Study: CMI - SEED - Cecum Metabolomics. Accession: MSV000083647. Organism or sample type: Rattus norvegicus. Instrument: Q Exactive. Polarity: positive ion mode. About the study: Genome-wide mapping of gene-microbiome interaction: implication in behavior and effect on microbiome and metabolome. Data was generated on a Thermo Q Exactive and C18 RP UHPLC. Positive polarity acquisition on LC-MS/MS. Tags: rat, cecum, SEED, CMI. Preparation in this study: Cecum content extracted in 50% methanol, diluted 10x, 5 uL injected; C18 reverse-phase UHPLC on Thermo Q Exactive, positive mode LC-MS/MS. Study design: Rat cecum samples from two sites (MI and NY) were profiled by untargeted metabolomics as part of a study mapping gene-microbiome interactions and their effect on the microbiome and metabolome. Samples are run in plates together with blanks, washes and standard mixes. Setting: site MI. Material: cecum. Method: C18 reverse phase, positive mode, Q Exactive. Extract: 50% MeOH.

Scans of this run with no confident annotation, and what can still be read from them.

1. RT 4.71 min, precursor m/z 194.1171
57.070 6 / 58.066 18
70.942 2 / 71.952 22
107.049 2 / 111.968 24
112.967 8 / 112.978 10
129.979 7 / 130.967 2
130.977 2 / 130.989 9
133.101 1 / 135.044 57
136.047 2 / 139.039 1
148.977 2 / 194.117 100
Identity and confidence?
Ion C11H16NO2+, likely [M]+ of C11H16NO2; structure open.
Ranked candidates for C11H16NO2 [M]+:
- (4-carboxyphenyl)methyl-trimethylazanium, C[N+](C)(C)Cc1ccc(C(=O)O)cc1 (0.48)
- (3-carboxyphenyl)methyl-trimethylazanium, C[N+](C)(C)Cc1cccc(C(=O)O)c1 (0.03)
- something else (0.49)
Annotated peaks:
- 194.117: C11H16NO2+ precursor
- 135.044: C8H7O2+ (C3H9N lost)
- 58.066: C3H8N+
- 57.070: C4H9+

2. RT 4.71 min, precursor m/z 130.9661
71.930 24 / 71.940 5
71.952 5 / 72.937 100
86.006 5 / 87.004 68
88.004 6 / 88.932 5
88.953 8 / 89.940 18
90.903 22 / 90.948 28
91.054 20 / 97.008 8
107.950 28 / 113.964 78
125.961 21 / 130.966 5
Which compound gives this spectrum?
Reads as inorganic or metal-containing ion.

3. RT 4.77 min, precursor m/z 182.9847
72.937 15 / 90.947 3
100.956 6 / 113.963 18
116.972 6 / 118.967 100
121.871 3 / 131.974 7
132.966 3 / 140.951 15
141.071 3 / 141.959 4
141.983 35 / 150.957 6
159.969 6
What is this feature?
Reads as inorganic or metal-containing ion.

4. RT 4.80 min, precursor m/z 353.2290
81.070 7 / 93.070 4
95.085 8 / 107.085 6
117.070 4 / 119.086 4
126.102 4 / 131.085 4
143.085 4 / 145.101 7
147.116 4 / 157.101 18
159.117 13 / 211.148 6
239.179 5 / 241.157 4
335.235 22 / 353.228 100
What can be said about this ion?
Ion formula probably C18H34NaO5+. A better scan would help confirm this.
Annotated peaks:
- 353.228: C18H34NaO5+ precursor
- 211.148: C16H19+
- 159.117: C12H15+
- 157.101: C12H13+
- 147.116: C11H15+
- 145.101: C11H13+
- 143.085: C11H11+
- 131.085: C10H11+
- 119.086: C9H11+
- 117.070: C9H9+
- 107.085: C8H11+
- 95.085: C7H11+
- 93.070: C7H9+
- 81.070: C6H9+

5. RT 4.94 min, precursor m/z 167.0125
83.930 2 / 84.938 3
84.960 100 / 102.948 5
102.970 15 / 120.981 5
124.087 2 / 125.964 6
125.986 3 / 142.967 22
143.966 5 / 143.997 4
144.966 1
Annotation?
Reads as inorganic or metal-containing ion.

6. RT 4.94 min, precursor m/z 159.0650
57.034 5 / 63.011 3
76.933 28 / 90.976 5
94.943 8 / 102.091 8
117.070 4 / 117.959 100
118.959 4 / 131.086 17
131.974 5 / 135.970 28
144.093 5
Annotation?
Reads as inorganic or metal-containing ion. A better scan would help confirm this.

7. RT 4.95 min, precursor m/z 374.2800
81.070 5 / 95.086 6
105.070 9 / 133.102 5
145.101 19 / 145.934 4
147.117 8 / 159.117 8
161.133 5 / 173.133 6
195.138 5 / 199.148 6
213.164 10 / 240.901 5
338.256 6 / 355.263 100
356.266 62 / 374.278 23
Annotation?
By mass alone: 159.117 C12H15+, 147.117 C11H15+, 145.101 C11H13+, 133.102 C10H13+, 95.086 C7H11+, 81.070 C6H9+. No confident formula. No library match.

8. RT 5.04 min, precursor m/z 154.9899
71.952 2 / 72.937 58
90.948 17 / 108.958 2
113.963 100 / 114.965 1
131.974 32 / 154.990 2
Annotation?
Reads as inorganic or metal-containing ion.

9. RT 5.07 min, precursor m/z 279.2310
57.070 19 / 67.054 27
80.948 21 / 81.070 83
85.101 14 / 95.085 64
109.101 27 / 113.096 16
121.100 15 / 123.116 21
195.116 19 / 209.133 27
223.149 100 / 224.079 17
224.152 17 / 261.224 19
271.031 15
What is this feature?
Ion formula C18H31O2+; adduct and structure open.
Annotated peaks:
- 123.116: C9H15+
- 121.100: C9H13+
- 113.096: C7H13O+
- 109.101: C8H13+
- 95.085: C7H11+
- 85.101: C6H13+
- 81.070: C6H9+
- 67.054: C5H7+
- 57.070: C4H9+

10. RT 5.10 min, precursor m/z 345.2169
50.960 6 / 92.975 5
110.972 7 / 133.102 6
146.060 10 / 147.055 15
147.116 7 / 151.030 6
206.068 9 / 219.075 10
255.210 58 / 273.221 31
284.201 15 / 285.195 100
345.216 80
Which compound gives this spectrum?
Ion C20H29N2O3+, likely [M+H]+ of C20H28N2O3; structure open. A better scan would help confirm this.
Annotated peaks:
- 345.216: C20H29N2O3+ precursor
- 285.195: C18H25N2O+ (C2H4O2 lost)
- 284.201: C19H26NO+ (CH3NO2 lost)
- 273.221: C19H29O+ (CN2O2 lost)
- 255.210: C19H27+ (CH2N2O3 lost)
- 219.075: C11H11N2O3+
- 147.116: C11H15+
- 147.055: C8H7N2O+
- 146.060: C9H8NO+
- 133.102: C10H13+

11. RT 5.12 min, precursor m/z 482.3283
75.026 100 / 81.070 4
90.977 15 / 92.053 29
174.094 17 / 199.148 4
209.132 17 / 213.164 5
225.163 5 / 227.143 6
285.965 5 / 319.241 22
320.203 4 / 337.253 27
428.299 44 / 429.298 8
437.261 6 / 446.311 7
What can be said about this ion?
Tentatively CSCCNC(=O)CCC(C)C1CCC2C3C(O)CC4CC(O)CCC4(C)C3CC(O)C12C (C27H47NO4S, [M+H]+). Class: Steroids and steroid derivatives.
Ranked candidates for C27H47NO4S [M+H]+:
- CSCCNC(=O)CCC(C)C1CCC2C3C(O)CC4CC(O)CCC4(C)C3CC(O)C12C (0.52)
- CSCCNC(=O)CCC(C)C1CCC2C3C(O)C(O)C4CC(O)CCC4(C)C3CCC12C (0.23)
- something else (0.25)
Annotated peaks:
- 428.299: C27H42NOS+ (3 H2O lost)
- 337.253: C24H33O+
- 320.203: C19H30NOS+
- 319.241: C24H31+
- 227.143: C16H19O+
- 225.163: C17H21+
- 213.164: C16H21+
- 209.132: C16H17+
- 199.148: C15H19+
- 174.094: C8H16NOS+
- 92.053: C3H10NS+
- 81.070: C6H9+
- 75.026: C3H7S+

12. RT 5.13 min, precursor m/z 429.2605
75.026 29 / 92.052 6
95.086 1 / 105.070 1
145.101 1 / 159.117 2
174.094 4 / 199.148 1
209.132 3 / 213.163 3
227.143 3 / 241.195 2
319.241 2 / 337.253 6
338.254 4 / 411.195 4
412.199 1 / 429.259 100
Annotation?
Ion formula C24H38NaO5+; adduct and structure open. This ion alone may not settle the call.

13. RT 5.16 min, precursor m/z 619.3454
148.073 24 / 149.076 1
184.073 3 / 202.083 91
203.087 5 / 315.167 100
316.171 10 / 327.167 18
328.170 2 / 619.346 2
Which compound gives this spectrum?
[M+Na]+ of C33H48N4O6, probably Stercobilinogen, CCC1C(=O)NC(Cc2[nH]c(Cc3[nH]c(CC4NC(=O)C(C)C4CC)c(C)c3CCC(=O)O)c(CCC(=O)O)c2C)C1C.
Ranked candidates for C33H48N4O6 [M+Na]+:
- Stercobilinogen, CCC1C(=O)NC(Cc2[nH]c(Cc3[nH]c(CC4NC(=O)C(C)C4CC)c(C)c3CCC(=O)O)c(CCC(=O)O)c2C)C1C (0.77)
- something else (0.23)
Annotated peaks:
- 619.346: C33H48N4NaO6+ precursor
- 327.167: C17H24N2NaO3+
- 315.167: C16H24N2NaO3+
- 202.083: C10H13NNaO2+
- 148.073: C7H11NNaO+

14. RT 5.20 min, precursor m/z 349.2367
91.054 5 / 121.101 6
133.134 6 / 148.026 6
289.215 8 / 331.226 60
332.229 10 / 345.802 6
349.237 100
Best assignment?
Ion C21H33O4+, likely [M+H]+ of C21H32O4; structure open.
Annotated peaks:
- 349.237: C21H33O4+ precursor
- 331.226: C21H31O3+ (H2O lost)
- 289.215: C19H29O2+ (C2H4O2 lost)
- 121.101: C9H13+
- 91.054: C7H7+

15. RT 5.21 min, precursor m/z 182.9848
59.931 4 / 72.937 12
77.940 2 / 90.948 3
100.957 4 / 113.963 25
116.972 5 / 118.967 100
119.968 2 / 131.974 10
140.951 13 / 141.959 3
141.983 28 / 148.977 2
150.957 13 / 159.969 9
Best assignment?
Reads as inorganic or metal-containing ion.

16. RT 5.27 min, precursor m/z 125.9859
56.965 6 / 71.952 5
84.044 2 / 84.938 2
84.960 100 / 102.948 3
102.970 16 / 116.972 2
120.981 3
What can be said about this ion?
Reads as calcium adduct ion (CaC3H4NO2+).

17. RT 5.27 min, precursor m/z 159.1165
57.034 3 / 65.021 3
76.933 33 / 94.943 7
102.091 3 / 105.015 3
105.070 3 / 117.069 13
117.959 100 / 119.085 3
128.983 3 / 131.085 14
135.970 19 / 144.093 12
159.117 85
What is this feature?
Ion formula C12H15+; adduct and structure open. A better scan would help confirm this.

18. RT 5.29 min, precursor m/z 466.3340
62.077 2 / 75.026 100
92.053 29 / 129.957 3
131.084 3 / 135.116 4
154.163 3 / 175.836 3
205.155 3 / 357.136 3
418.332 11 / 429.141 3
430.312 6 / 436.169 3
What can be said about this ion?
Tentatively CSCCNC(=O)CCC(C)C1CCC2C3C(O)CC4CC(O)CCC4(C)C3CCC12C or a related isomer (C27H47NO3S, [M+H]+). Class: Steroids and steroid derivatives.
Ranked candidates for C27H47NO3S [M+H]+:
- CSCCNC(=O)CCC(C)C1CCC2C3C(O)CC4CC(O)CCC4(C)C3CCC12C (0.20)
- CSCCNC(=O)CCC(C)C1CCC2C3CCC4CC(O)CCC4(C)C3CC(O)C12C (0.08)
- CSCCNC(=O)CCC(C)C1CCC2C3CC(O)C4CC(O)CCC4(C)C3CCC12C (in silico) (0.05)
- something else (0.67)
Annotated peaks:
- 430.312: C27H44NOS+ (2 H2O lost)
- 418.332: C26H44NO3+ (CH4S lost)
- 92.053: C3H10NS+
- 75.026: C3H7S+

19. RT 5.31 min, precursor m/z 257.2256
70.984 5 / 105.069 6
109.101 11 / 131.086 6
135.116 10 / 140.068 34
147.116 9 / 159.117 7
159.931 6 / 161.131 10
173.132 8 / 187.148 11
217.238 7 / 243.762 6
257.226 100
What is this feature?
Ion formula probably C19H29+.
Ranked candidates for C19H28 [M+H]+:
- CC12CCCC1C1=CC=C3CCCCC3(C)C1CC2 (0.10)
- CC(C)C1=CC2=CC=C3C(C)CCCC3(C)C2CC1 (0.06)
- CC(C)C1=CCC2C(=C1)C=CC1C(C)CCCC21C (0.05)
- something else (0.79)
Annotated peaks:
- 257.226: C19H29+ precursor
- 187.148: C14H19+ (C5H10 lost)
- 173.132: C13H17+ (C6H12 lost)
- 159.117: C12H15+ (C7H14 lost)
- 147.116: C11H15+
- 135.116: C10H15+
- 131.086: C10H11+
- 109.101: C8H13+
- 105.069: C8H9+

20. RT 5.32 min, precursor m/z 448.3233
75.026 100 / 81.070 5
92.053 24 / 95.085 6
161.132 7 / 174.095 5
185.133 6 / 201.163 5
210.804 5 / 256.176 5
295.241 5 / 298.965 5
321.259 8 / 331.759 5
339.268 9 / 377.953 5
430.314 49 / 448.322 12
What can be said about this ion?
Ion formula probably C27H46NO2S+.
Ranked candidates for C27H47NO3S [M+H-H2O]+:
- CSCCNC(=O)CCC(C)C1CCC2C3C(O)CC4CC(O)CCC4(C)C3CCC12C (0.41)
- CSCCNC(=O)CCC(C)C1CCC2C3CCC4CC(O)CCC4(C)C3CC(O)C12C (0.05)
- something else (0.54)
Annotated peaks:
- 448.322: C27H46NO2S+ precursor
- 430.314: C27H44NOS+ (H2O lost)
- 339.268: C24H35O+
- 295.241: C22H31+
- 201.163: C15H21+
- 185.133: C14H17+
- 174.095: C8H16NOS+
- 161.132: C12H17+
- 95.085: C7H11+
- 92.053: C3H10NS+
- 81.070: C6H9+
- 75.026: C3H7S+

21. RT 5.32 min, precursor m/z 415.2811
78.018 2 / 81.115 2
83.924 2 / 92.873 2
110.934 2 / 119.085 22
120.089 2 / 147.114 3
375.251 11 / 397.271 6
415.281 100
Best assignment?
Ion C24H40NaO4+, likely [M+Na]+ of C24H40O4; structure open.
Ranked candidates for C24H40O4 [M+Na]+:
- Deoxycholic acid, CC(CCC(=O)O)C1CCC2C3CCC4CC(O)CCC4(C)C3CC(O)C12C (0.10)
- CCCCC1(C(O)C=CC2CCC(=O)C2CCCCCCCC(=O)O)CCC1 (0.04)
- ChenoDeoxyCholic acid, CC(CCC(=O)O)C1CCC2C3C(O)CC4CC(O)CCC4(C)C3CCC12C (0.03)
- something else (0.83)
Annotated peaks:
- 415.281: C24H40NaO4+ precursor
- 397.271: C24H38NaO3+ (H2O lost)
- 119.085: C9H11+

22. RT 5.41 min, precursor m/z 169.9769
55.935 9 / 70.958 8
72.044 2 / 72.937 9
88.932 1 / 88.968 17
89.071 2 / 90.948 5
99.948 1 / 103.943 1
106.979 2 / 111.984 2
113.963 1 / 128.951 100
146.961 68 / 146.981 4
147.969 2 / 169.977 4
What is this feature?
Reads as inorganic or metal-containing ion.

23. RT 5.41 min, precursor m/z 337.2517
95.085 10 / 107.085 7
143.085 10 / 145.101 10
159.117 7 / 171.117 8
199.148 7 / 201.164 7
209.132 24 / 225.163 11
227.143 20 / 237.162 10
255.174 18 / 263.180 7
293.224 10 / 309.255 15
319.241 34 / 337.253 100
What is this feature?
Ion formula probably C24H33O+. A better scan would help confirm this.
Annotated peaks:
- 337.253: C24H33O+ precursor
- 319.241: C24H31+ (H2O lost)
- 263.180: C20H23+ (C4H10O lost)
- 255.174: C18H23O+ (C6H10 lost)
- 227.143: C16H19O+
- 225.163: C17H21+
- 209.132: C16H17+
- 201.164: C15H21+
- 199.148: C15H19+
- 171.117: C13H15+
- 159.117: C12H15+
- 145.101: C11H13+
- 143.085: C11H11+
- 107.085: C8H11+
- 95.085: C7H11+

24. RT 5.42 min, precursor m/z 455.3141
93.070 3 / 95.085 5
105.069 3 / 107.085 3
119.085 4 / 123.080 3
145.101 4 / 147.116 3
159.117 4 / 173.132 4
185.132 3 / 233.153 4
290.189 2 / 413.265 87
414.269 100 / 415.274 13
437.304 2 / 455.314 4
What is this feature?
Ion formula probably C27H44NaO4+. Much of the strong signal is not assigned to this ion.

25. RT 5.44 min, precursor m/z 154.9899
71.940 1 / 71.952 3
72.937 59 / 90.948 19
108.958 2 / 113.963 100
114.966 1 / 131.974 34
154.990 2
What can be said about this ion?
Reads as inorganic or metal-containing ion.
